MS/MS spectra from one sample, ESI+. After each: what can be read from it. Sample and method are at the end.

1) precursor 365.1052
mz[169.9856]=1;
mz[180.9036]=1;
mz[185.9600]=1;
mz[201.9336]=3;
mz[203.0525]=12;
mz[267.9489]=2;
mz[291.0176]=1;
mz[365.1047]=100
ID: Tentative composition C12H22NaO11+. Confidence 0.56. tR 16 s.
Peak assignments: m/z 365.1047 C12H22NaO11+ (precursor) | m/z 203.0525 C6H12NaO6+

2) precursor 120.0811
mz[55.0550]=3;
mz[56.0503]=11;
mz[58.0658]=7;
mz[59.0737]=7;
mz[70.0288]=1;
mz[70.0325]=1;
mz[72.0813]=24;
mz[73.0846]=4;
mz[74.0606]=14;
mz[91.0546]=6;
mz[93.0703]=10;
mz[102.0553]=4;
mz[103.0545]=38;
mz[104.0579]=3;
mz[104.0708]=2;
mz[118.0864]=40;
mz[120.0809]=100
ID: The ion is C8H10N+. tR 22 s.

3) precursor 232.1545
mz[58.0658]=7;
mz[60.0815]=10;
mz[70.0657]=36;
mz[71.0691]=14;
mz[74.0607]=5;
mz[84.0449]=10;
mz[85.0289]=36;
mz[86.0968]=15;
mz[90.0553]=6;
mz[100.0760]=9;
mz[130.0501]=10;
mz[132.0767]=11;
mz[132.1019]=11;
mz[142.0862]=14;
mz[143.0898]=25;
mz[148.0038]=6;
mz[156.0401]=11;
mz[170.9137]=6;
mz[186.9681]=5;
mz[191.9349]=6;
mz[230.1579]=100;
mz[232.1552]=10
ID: The ion is C11H22NO4+. This scan alone may not settle the call. tR 24 s.

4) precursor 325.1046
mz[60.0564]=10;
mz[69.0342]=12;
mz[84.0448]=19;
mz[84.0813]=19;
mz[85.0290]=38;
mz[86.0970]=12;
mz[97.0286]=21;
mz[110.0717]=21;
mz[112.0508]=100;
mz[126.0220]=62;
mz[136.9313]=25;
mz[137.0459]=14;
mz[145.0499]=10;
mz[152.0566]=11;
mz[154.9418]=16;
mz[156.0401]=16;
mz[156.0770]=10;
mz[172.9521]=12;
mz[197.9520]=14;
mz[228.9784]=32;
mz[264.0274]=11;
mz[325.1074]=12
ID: Small ions: 156.0770 C6H10N3O2+, 112.0508 C4H6N3O+, 110.0717 C5H8N3+, 86.0970 C5H12N+, 85.0290 C4H5O2+, 84.0813 C5H10N+, 84.0448 C4H6NO+, 69.0342 C4H5O+. Commonly read as 110.0717 (histidine immonium), 84.0813 (lysine or pipecolate immonium), 84.0448 (glutamate or glutamine fragment), though other structures fit. tR 24 s.

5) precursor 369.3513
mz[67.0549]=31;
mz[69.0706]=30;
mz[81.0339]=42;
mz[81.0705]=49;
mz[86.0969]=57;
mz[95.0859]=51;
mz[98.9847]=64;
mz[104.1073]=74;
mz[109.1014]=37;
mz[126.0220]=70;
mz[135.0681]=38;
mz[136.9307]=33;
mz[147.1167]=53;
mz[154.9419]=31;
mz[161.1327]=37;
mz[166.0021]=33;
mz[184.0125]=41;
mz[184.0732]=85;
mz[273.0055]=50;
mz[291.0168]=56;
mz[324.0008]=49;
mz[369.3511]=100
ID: Small ions: 161.1327 C12H17+, 147.1167 C11H15+, 109.1014 C8H13+, 104.1073 C5H14NO+, 95.0859 C7H11+, 86.0969 C5H12N+, 81.0705 C6H9+, 81.0339 C5H5O+, 69.0706 C5H9+, 67.0549 C5H7+. Commonly read as 104.1073 (choline), though other structures fit. tR 24 s.

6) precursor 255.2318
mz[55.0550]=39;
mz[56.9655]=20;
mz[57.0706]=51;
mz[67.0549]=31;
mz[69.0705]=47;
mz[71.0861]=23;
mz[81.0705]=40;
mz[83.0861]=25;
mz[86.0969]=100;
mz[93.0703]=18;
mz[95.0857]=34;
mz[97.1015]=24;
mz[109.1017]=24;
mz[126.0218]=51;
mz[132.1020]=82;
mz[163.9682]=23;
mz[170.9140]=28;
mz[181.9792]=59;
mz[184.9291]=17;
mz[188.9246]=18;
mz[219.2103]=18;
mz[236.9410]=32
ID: Small ions: 109.1017 C8H13+, 97.1015 C7H13+, 95.0857 C7H11+, 83.0861 C6H11+, 81.0705 C6H9+, 71.0861 C5H11+, 69.0705 C5H9+, 67.0549 C5H7+, 57.0706 C4H9+, 55.0550 C4H7+. tR 25 s.

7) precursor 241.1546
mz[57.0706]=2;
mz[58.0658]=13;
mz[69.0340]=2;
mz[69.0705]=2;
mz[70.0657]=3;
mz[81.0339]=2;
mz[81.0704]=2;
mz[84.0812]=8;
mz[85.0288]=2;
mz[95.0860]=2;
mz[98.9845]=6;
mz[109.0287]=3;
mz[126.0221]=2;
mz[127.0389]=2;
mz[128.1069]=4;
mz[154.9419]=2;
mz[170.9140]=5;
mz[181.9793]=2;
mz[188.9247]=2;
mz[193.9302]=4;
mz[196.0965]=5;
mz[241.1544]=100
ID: Tentative composition C12H21N2O3+. This scan alone may not settle the call. Confidence 0.83. tR 28 s.
Peak assignments: m/z 241.1544 C12H21N2O3+ (precursor) | m/z 196.0965 C10H14NO3+ | m/z 128.1069 C7H14NO+ | m/z 127.0389 C6H7O3+ | m/z 109.0287 C6H5O2+ | m/z 95.0860 C7H11+ | m/z 85.0288 C4H5O2+ | m/z 84.0812 C5H10N+ | m/z 81.0704 C6H9+ | m/z 81.0339 C5H5O+ | m/z 70.0657 C4H8N+ | m/z 69.0705 C5H9+ | m/z 69.0340 C4H5O+ | m/z 58.0658 C3H8N+ | m/z 57.0706 C4H9+

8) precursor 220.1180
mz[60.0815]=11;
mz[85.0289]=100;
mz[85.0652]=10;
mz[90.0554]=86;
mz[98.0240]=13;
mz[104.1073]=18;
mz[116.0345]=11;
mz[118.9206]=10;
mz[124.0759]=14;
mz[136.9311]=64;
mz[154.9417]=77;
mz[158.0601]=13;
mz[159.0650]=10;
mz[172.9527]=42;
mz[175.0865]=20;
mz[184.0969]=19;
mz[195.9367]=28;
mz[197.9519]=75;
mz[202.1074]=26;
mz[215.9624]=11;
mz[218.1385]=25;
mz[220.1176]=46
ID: Tentatively pantothenic acid, CC(C)(CO)C(O)C(=O)NCCC(=O)O (C9H17NO5, [M+H]+). Some main peaks are unassigned, so the spectrum may be mixed. tR 24 s.

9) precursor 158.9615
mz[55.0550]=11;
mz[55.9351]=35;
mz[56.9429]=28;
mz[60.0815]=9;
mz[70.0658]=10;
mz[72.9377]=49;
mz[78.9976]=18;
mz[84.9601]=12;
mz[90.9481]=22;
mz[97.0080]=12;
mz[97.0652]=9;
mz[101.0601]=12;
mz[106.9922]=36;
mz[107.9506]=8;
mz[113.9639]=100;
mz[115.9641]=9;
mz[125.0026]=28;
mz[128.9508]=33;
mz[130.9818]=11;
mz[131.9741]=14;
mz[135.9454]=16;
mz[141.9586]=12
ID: Reads as inorganic or metal-containing ion. Confidence 0.80. tR 29 s.

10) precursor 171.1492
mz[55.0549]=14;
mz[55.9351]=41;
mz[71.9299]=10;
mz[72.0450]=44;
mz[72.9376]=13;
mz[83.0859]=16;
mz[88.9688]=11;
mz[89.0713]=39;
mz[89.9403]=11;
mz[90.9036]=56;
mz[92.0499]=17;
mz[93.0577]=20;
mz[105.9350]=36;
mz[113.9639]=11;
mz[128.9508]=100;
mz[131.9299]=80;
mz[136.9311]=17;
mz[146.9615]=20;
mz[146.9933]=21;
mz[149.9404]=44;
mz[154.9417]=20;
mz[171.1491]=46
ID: Tentative composition C9H19N2O+. This ion alone may not settle the call. Some main peaks are unassigned, so the spectrum may be mixed. tR 26 s.

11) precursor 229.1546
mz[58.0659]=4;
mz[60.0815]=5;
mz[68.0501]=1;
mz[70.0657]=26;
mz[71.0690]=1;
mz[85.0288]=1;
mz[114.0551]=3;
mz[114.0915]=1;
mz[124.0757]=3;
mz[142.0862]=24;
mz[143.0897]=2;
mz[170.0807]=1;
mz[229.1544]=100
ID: [M]+ of C11H21N2O3, probably Tmap, CC(C(=O)N1CCCC1C(=O)[O-])[N+](C)(C)C. Class: Carboxylic acids and derivatives. Confidence 0.70. tR 26 s.
Structure candidates for C11H20N2O3 [M]+, most likely first: 0.70 Tmap, CC(C(=O)N1CCCC1C(=O)[O-])[N+](C)(C)C | 0.30 something else
Peak assignments: m/z 229.1544 C11H21N2O3+ (precursor) | m/z 142.0862 C7H12NO2+ | m/z 124.0757 C7H10NO+ | m/z 114.0915 C6H12NO+ | m/z 114.0551 C5H8NO2+ | m/z 85.0288 C4H5O2+ | m/z 70.0657 C4H8N+ pyrrolinium (proline/pyrrolidine immonium) | m/z 60.0815 C3H10N+ protonated trimethylamine | m/z 58.0659 C3H8N+

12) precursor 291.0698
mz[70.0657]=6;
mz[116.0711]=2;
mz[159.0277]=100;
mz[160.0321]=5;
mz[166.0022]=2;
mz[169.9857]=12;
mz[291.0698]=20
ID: [M+Na]+ of C10H12N4O5, probably Inosine, O=c1nc[nH]c2c1ncn2C1OC(CO)C(O)C1O. Class: Purine nucleosides. Confidence 0.74. tR 17 s.
Structure candidates for C10H12N4O5 [M+Na]+, most likely first: 0.74 Inosine, O=c1nc[nH]c2c1ncn2C1OC(CO)C(O)C1O | 0.04 Allopurinol riboside, OCC1OC(n2ncc3c(O)ncnc32)C(O)C1O | 0.22 something else
Peak assignments: m/z 291.0698 C10H12N4NaO5+ (precursor) | m/z 159.0277 C5H4N4NaO+ | m/z 70.0657 C4H8N+

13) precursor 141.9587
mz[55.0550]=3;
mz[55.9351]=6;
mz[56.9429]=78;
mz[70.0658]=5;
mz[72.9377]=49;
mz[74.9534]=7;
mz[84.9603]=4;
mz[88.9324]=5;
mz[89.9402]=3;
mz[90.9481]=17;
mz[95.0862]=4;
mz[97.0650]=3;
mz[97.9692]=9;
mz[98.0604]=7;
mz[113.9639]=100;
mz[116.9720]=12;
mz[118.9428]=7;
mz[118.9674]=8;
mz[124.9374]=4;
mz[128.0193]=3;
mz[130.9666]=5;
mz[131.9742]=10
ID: Reads as inorganic or metal-containing ion. Confidence 0.80. tR 22 s.

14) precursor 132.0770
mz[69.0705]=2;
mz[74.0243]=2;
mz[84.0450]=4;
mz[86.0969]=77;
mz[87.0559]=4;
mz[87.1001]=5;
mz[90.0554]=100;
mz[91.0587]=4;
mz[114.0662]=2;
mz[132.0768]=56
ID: [M+H]+ of C4H9N3O2, probably Creatine, CN(CC(=O)O)C(=N)N. Class: Carboxylic acids and derivatives. Confidence 0.88. tR 26 s.
Structure candidates for C4H9N3O2 [M+H]+, most likely first: 0.88 Creatine, CN(CC(=O)O)C(=N)N | 0.12 something else
Peak assignments: m/z 132.0768 C4H10N3O2+ (precursor) | m/z 90.0554 C3H8NO2+

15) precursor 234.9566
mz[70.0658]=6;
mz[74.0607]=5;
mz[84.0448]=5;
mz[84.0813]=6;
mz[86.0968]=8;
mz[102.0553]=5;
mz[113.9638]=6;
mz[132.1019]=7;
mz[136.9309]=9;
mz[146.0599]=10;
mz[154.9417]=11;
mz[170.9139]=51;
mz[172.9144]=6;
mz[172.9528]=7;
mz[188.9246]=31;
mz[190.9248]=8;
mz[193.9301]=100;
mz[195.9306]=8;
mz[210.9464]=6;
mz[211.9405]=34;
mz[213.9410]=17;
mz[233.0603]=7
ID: Reads as inorganic or metal-containing ion. Confidence 0.80. tR 22 s.

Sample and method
Organism or sample type: Mus musculus
Instrument: Q Exactive
Preparation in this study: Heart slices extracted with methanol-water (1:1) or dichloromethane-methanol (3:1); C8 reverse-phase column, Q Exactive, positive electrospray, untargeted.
Material: heart slices
Extract: methanol-water (1:1)
Method: C8 column, positive mode, Q Exactive
Latitude and longitude as deposited: 35.19 N, 97.44 W
Title: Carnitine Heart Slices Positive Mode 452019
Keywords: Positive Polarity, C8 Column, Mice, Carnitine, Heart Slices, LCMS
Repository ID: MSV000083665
